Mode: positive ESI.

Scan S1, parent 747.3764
183.144 18
197.167 13
208.112 15 C15H14N+
211.148 18 C16H19+
231.166 13
233.131 31 C18H17+
245.126 12
261.125 38
263.134 18 C9H19N4O5+
286.188 14
310.190 17 C19H24N3O+
325.224 16
340.170 14
342.182 26
346.222 18
376.184 100
389.240 16
415.170 17
441.296 14
475.227 14
475.685 20
485.265 15
489.266 26
494.283 17
632.297 17 C35H42N3O8+
633.293 31 C34H41N4O8+
639.273 13
747.366 48 C39H51N6O9+ (precursor)
Interpretation: Tentative composition C39H51N6O9+. A better scan would help confirm this. Eluted at 225 s.
Ranked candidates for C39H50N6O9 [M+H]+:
CC(C)CC(NC(=O)C(Cc1ccccc1)NC(=O)C1CCC(=O)N1)C(=O)N1CCCC1C(=O)NC(Cc1ccc(O)cc1)C(=O)N1CCCC1C(=O)O (in silico) 0.11
other 0.89

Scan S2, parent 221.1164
109.061 15
161.094 100 C11H13O+ (C2H4O2 lost)
203.114 14
Interpretation: Tentative composition C13H17O3+. Eluted at 366 s.
Ranked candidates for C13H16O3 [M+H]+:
COC(=O)C1CCc2cccc(OC)c2C1 0.14
other 0.86

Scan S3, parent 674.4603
219.176 30 C15H23O+
263.234 14 C18H31O+
267.126 100
267.916 4
268.125 16
323.187 30
379.250 13
456.924 16
472.241 10
527.299 9
545.308 64 C31H45O8+
546.305 19 C30H44NO8+
601.342 22
602.298 6
602.354 12
657.441 12 C39H61O8+ (NH3 lost)
658.449 10
671.389 16
Interpretation: Tentative composition C39H64NO8+. A better scan would help confirm this. Eluted at 444 s.

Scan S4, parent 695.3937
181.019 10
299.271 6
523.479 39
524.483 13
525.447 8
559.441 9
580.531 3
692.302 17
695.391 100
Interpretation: Tentative composition C39H60KO8+. Another ion of the same compound would help confirm this. Eluted at 445 s.

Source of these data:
Organism: Staphylococcus aureus
Mass spectrometer: maXis
Study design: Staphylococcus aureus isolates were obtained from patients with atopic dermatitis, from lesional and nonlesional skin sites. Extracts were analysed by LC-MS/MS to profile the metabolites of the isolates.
Preparation in this study: Extraction with 50/50 ethyl acetate/methanol, cleanup on Oasis HLB SPE cartridges (30 mg), LC-MS/MS on a maXis instrument.
Sample: extract: ethyl acetate/methanol 50/50, SPE Oasis HLB; clinical group: atopic dermatitis; material: bacterial isolate extract
Project: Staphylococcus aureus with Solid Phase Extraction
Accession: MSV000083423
